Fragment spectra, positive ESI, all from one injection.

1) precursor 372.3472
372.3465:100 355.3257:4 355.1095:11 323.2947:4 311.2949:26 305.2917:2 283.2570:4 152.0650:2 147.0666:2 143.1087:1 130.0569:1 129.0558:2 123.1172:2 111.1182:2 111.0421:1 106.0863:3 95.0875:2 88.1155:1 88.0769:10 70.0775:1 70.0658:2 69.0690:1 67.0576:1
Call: Best ion formula, uncertain: C22H46NO3+. The call may need more than this one scan. (p = 0.60). Retention time: 3.8 min.
Fragment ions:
  372.3465 C22H46NO3+ (precursor)
  323.2947 C21H39O2+ (CH7NO lost)
  311.2949 C20H39O2+ (C2H7NO lost)
  123.1172 C9H15+
  106.0863 C4H12NO2+
  70.0658 C4H8N+
  69.0690 C5H9+
Possible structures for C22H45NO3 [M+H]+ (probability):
  N,N-bis(2-hydroxyethyl)octadec-9-en-1-amine oxide, CCCCCCCCC=CCCCCCCCC[N+]([O-])(CCO)CCO 31%
  none of these 69%

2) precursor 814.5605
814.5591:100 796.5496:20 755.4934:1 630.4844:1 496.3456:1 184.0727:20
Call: Likely formula C44H80NO10P ([M+H]+, ion C44H81NO10P+). Class: Glycerophospholipids. (p = 0.82). Retention time: 3.8 min.
Fragment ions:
  814.5591 C44H81NO10P+ (precursor)
  796.5496 C44H79NO9P+ (H2O lost)
  184.0727 C5H15NO4P+
Possible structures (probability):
  p-isopgf2-pc, CCCCCCCCCCCCCCCC(=O)OCC(COP(=O)([O-])OCC[N+](C)(C)C)OC(=O)CCCC=CCC1C(O)CC(O)C1C=CC(O)CCCCC as [M+H-H2O]+ 12%
  CCC=CCC(O)C=CC1C2CC(OO2)C1CC=CCCCC(=O)OC(COCCCCCCCCCCCCCCCC)COP(=O)([O-])OCC[N+](C)(C)C as [M+H]+ 9%
  none of these 79%

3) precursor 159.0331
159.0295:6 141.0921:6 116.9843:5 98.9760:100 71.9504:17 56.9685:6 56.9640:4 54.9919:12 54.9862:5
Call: Likely inorganic or metal-containing ion. (p = 0.80). Retention time: 3.8 min.

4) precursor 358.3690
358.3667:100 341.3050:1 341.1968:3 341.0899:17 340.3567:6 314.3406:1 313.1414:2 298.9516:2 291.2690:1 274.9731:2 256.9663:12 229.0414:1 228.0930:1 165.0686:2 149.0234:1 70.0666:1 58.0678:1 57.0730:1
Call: Best ion formula, uncertain: C22H48NO2+. Retention time: 3.8 min.

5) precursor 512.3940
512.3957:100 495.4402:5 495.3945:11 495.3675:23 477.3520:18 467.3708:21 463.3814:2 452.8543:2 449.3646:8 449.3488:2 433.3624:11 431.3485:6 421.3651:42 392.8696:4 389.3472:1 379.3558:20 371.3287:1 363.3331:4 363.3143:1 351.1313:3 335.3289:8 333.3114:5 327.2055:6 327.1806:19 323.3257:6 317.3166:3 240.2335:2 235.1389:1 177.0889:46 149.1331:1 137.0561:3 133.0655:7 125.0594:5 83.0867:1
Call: Likely formula C29H50O6 ([M+NH4]+, ion C29H54NO6+). (p = 0.82). Retention time: 3.8 min.
Fragment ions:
  512.3957 C29H54NO6+ (precursor)
  495.3675 C29H51O6+ (NH3 lost)
  467.3708 C28H51O5+ (CH3NO lost)
  449.3646 C28H49O4+ (CH5NO2 lost)
  431.3485 C28H47O3+ (CH7NO3 lost)
  421.3651 C27H49O3+ (C2H5NO3 lost)
  379.3558 C25H47O2+
  335.3289 C23H43O+
  327.2055 C17H29NO5+•
  327.1806 C17H27O6+
  240.2335 C15H30NO+
  133.0655 C9H9O+
  125.0594 C7H9O2+

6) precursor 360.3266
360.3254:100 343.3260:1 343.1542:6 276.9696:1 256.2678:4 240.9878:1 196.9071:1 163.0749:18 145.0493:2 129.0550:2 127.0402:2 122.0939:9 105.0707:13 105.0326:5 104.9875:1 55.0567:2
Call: Composition C24H42NO+; not identified further. Retention time: 3.9 min.

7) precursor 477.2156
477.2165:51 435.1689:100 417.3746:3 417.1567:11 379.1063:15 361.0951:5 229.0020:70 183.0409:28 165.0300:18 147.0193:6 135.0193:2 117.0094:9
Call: Best ion formula, uncertain: C22H39O7P2+. (p = 0.74). Retention time: 3.9 min.
Fragment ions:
  477.2165 C22H39O7P2+ (precursor)
  435.1689 C19H33O7P2+ (C3H6 lost)
  417.1567 C19H31O6P2+ (C3H8O lost)
  379.1063 C15H25O7P2+ (C7H14 lost)
  361.0951 C15H23O6P2+
  229.0020 C5H11O6P2+
  165.0300 C5H10O4P+
  147.0193 C5H8O3P+

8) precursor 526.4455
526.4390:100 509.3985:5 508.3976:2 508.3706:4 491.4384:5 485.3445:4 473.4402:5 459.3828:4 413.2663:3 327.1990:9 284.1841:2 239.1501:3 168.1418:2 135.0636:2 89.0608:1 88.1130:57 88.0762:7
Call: Fragments with one fitting formula: 88.1130 C5H14N+, 88.0762 C4H10NO+. Formula candidates: C31H60NO5+ (47% of fragment height). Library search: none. Retention time: 4.0 min.

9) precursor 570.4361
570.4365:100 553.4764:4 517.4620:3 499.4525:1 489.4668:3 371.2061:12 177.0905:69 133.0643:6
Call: Formula candidates: C32H60NO7+ (63% of fragment height). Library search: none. Retention time: 4.1 min.

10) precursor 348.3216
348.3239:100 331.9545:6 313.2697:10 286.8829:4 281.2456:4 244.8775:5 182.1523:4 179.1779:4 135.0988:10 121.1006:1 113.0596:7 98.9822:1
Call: Best ion formula, uncertain: C21H43NNaO+. This ion alone may not settle the call. Retention time: 4.1 min.

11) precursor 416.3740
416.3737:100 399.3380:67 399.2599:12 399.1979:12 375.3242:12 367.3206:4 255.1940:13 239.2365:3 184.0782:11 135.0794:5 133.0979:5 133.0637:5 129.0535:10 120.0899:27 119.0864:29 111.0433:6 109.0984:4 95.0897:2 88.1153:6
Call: Best ion formula, uncertain: C24H50NO4+. This scan alone may not settle the call. Retention time: 4.2 min.

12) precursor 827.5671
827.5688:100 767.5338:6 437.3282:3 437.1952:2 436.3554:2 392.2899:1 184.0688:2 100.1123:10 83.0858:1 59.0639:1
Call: Fragments with one fitting formula: 100.1123 C6H14N+, 83.0858 C6H11+. No confident formula. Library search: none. Retention time: 4.2 min.

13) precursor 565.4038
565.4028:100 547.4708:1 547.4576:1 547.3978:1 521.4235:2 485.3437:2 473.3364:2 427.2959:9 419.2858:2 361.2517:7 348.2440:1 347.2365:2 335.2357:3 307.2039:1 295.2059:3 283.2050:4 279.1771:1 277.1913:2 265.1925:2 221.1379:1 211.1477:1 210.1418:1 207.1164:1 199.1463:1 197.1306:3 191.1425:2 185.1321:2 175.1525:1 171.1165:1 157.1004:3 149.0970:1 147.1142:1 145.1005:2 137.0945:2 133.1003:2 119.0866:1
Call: Likely formula C40H52O2 ([M+H]+, ion C40H53O2+). (p = 0.87). Retention time: 4.3 min.
Fragment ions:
  565.4028 C40H53O2+ (precursor)
  485.3437 C34H45O2+ (C6H8 lost)
  361.2517 C26H33O+
  348.2440 C25H32O+•
  347.2365 C25H31O+
  335.2357 C24H31O+
  307.2039 C22H27O+
  295.2059 C21H27O+
  283.2050 C20H27O+
  211.1477 C16H19+
  207.1164 C16H15+
  191.1425 C13H19O+
  185.1321 C14H17+
  171.1165 C13H15+
  157.1004 C12H13+
  145.1005 C11H13+
  133.1003 C10H13+
Possible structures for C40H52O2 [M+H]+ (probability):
  Alloxanthin, CC(C#CC1=C(C)CC(O)CC1(C)C)=CC=CC(C)=CC=CC=C(C)C=CC=C(C)C#CC1=C(C)CC(O)CC1(C)C 20%
  Canthaxanthin (Euglenanone), CC(C=CC=C(C)C=CC1=C(C)C(=O)CCC1(C)C)=CC=CC=C(C)C=CC=C(C)C=CC1=C(C)C(=O)CCC1(C)C 12%
  CC(C=CC=C(C)C=CC1=C(C)C(=O)CCC1(C)C)=CC=CC=C(C)C=CC=C(C)C=CC1=C(C)CCC(=O)C1(C)C 4%
  none of these 64%

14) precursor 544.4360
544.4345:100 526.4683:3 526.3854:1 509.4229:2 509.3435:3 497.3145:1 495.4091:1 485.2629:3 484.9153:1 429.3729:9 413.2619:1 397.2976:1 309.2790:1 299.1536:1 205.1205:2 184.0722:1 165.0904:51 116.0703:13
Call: Likely formula C34H57NO4 ([M+H]+, ion C34H58NO4+). Class: Prenol lipids. (p = 0.84). Retention time: 4.4 min.
Fragment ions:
  544.4345 C34H58NO4+ (precursor)
  429.3729 C29H49O2+
  165.0904 C10H13O2+
  116.0703 C5H10NO2+

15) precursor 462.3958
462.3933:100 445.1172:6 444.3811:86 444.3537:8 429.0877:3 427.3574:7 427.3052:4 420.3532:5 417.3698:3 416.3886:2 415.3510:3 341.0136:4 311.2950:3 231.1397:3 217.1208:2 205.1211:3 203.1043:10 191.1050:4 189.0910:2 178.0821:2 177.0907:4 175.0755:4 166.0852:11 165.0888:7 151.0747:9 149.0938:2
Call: Best ion formula, uncertain: C29H52NO3+. (p = 0.67). Retention time: 4.4 min.
Fragment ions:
  462.3933 C29H52NO3+ (precursor)
  444.3811 C29H50NO2+ (H2O lost)
  427.3574 C29H47O2+ (H2O + NH3 lost)
  177.0907 C11H13O2+
  175.0755 C11H11O2+
  166.0852 C9H12NO2+
  151.0747 C9H11O2+

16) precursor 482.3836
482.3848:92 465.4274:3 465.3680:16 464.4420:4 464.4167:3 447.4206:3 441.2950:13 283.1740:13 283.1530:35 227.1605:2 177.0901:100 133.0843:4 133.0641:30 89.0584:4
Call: Best ion formula, uncertain: C28H52NO5+. (p = 0.64). Retention time: 4.5 min.
Fragment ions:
  482.3848 C28H52NO5+ (precursor)
  283.1530 C15H23O5+
  177.0901 C11H13O2+
  133.0641 C9H9O+

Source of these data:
Preparation in this study: Serum lipid extraction.
Run type: pooled QC
Method: LC-QTOF positive mode
Title: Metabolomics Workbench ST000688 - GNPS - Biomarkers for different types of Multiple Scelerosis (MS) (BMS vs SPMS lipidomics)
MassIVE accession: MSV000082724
